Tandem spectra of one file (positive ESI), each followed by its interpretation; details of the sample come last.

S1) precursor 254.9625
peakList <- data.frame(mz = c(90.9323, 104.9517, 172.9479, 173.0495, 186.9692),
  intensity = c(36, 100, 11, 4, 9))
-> Reads as inorganic or metal-containing ion. tR 8.9 min.

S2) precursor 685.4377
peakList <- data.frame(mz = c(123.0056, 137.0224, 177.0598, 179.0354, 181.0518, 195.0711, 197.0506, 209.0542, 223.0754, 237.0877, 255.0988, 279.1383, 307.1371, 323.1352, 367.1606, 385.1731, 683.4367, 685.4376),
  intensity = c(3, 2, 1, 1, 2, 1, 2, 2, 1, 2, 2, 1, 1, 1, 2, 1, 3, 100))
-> The ion is C42H63NaO4P+. Another ion of the same compound would help confirm this. tR 8.5 min.

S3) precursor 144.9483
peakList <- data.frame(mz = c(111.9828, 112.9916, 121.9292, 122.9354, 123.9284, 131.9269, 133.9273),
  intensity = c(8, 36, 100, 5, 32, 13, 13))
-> Reads as inorganic or metal-containing ion. tR 5.5 min.

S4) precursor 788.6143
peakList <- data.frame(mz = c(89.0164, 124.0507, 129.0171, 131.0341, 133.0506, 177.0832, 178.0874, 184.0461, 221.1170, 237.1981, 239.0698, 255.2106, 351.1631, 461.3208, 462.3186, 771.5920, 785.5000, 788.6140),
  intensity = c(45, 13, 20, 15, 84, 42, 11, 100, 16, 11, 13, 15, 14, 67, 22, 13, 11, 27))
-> Low-mass fragments fit 133.0506 C6H5N4+, 131.0341 C5H7O4+, 124.0507 C5H6N3O+. tR 4.2 min.

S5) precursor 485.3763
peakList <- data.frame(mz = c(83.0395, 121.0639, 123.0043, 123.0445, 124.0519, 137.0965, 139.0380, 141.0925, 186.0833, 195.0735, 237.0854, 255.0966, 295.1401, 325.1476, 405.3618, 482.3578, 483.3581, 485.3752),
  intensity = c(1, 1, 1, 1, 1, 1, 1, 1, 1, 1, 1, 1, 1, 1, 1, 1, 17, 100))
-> Low-mass fragments fit 137.0965 C9H13O+, 123.0445 C7H7O2+. tR 4.3 min.

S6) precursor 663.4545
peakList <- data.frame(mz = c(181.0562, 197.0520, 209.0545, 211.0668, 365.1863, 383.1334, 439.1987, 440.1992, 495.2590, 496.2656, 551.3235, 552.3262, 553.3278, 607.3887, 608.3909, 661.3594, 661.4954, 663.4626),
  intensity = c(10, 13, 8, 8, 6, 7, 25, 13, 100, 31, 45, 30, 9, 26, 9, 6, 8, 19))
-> The ion is C42H64O4P+. A better scan would help confirm this. Some main peaks are unassigned, so the spectrum may be mixed. tR 7.8 min.

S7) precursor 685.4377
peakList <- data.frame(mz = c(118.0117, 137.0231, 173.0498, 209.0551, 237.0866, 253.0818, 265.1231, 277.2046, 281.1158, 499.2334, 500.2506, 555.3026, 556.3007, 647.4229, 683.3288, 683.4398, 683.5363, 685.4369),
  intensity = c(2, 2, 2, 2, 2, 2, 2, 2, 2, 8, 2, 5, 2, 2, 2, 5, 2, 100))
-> The ion is C42H63NaO4P+. Another ion of the same compound would help confirm this. tR 5.0 min.

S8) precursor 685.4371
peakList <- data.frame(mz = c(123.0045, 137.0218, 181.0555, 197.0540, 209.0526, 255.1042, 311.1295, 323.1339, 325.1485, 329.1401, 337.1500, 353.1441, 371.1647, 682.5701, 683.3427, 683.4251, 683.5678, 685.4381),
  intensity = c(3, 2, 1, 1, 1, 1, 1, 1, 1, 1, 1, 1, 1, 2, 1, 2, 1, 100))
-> The ion is C42H63NaO4P+. Another ion of the same compound would help confirm this. tR 7.8 min.

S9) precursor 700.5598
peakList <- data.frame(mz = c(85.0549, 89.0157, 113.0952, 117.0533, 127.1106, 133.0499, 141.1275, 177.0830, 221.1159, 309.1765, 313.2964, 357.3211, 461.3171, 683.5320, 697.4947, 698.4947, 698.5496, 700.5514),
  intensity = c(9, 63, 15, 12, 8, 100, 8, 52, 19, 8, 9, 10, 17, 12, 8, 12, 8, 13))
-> Neutral losses: NH3 to 683.5320. Low-mass fragments fit 141.1275 C9H17O+, 133.0499 C5H9O4+. tR 4.2 min.

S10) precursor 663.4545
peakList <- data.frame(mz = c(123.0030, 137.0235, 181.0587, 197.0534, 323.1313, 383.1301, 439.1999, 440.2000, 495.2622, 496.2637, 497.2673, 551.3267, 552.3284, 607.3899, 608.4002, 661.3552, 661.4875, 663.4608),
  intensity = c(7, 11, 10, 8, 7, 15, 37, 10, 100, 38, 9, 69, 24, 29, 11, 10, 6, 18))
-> The ion is C42H64O4P+. A better scan would help confirm this. tR 6.5 min.

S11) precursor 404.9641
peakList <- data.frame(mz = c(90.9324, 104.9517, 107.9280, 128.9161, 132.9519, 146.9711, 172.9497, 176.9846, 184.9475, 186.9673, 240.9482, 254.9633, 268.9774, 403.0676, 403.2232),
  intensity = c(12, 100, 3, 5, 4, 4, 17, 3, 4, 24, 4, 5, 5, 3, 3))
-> Reads as inorganic or metal-containing ion. tR 8.9 min.

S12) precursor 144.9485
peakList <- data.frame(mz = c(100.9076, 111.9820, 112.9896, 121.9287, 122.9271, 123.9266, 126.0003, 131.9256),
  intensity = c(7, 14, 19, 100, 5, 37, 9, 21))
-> Reads as inorganic or metal-containing ion. tR 8.1 min.

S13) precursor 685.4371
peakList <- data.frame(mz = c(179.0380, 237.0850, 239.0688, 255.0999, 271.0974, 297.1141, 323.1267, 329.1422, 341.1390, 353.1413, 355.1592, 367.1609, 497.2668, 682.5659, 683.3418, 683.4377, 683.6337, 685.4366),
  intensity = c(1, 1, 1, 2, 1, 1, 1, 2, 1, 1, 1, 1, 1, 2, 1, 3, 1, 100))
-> The ion is C42H63NaO4P+. Another ion of the same compound would help confirm this. tR 7.1 min.

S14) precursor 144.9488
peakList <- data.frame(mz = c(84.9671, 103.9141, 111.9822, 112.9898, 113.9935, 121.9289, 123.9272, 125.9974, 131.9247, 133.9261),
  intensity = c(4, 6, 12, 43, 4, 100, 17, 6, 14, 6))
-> Reads as inorganic or metal-containing ion. tR 4.9 min.

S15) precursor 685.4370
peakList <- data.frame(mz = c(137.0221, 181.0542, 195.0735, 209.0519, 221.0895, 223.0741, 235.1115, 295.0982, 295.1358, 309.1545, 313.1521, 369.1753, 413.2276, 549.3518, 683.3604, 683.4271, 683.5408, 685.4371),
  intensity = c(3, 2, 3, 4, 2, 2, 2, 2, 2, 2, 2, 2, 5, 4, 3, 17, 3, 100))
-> Tentative composition C42H63NaO4P+. Another ion of the same compound would help confirm this. tR 6.3 min.

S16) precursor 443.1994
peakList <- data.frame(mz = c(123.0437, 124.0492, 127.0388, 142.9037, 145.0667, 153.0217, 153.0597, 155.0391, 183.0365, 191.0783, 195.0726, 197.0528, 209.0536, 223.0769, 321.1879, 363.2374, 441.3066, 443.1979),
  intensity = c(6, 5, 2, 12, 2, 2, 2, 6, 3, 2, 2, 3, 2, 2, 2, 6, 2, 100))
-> Low-mass fragments fit 127.0388 C6H7O3+, 123.0437 C7H7O2+. tR 5.2 min.

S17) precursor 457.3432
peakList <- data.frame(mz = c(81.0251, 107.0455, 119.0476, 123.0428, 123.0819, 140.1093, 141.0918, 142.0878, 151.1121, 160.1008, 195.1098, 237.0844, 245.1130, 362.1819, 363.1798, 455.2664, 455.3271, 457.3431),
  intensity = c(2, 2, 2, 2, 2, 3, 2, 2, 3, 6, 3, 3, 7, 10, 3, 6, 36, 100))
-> Tentative composition C28H45N2O3+. tR 4.0 min.

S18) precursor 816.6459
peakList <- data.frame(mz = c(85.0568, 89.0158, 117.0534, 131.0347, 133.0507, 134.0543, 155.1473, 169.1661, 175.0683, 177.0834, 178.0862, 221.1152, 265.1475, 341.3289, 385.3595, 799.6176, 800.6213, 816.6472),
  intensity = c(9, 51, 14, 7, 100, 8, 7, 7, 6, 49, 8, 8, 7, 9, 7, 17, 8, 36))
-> Neutral losses: NH3 to 799.6176. Low-mass fragments fit 133.0507 C6H5N4+. tR 4.5 min.

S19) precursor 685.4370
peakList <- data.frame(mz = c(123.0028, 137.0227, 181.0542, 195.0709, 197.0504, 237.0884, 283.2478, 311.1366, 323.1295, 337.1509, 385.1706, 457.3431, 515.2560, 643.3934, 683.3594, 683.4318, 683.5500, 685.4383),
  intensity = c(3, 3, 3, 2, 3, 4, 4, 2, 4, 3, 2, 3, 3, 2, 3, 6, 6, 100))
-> The ion is C42H63NaO4P+. Another ion of the same compound would help confirm this. tR 5.9 min.

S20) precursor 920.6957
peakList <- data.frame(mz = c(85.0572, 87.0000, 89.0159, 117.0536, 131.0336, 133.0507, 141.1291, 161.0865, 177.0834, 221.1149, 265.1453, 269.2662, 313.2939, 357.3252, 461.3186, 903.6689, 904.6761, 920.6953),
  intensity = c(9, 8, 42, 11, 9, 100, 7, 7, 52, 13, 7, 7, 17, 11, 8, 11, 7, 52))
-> Neutral losses: NH3 to 903.6689. Low-mass fragments fit 133.0507 C6H5N4+. tR 4.1 min.

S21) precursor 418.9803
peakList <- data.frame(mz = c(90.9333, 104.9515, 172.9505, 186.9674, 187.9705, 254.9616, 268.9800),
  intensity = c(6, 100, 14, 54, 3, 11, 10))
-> Reads as inorganic or metal-containing ion. tR 8.8 min.

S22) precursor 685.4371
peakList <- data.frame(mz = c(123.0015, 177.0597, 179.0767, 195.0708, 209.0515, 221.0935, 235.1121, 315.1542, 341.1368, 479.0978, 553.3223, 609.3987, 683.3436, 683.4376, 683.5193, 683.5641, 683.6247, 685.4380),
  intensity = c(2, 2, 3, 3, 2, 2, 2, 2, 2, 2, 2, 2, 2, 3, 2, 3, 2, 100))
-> The ion is C42H63NaO4P+. Another ion of the same compound would help confirm this. tR 5.3 min.

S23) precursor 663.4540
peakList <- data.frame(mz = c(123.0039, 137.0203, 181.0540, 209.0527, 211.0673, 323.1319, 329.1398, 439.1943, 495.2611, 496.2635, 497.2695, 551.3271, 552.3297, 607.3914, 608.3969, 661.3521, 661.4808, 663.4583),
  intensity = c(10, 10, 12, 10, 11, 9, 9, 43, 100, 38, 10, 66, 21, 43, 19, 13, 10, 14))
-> The ion is C42H64O4P+. tR 8.5 min.

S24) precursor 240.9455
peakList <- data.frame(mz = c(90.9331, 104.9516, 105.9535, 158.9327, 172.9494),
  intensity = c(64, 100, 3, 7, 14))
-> Reads as inorganic or metal-containing ion. tR 8.8 min.

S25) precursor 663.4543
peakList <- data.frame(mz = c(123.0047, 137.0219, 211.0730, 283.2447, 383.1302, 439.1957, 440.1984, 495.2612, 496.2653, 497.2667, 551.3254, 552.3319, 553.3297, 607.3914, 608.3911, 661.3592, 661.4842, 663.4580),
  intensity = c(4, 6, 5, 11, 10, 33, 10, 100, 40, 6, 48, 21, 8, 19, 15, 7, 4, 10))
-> The ion is C42H64O4P+. A better scan would help confirm this. tR 7.2 min.

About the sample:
Source: Pseudo-nitzschia multistriata
MS platform: impact HD
Extract: methanol; C18 solid phase extraction
Material: culture supernatant (exometabolome)
Data set: Pseudo-nitzschia multistriata
MassIVE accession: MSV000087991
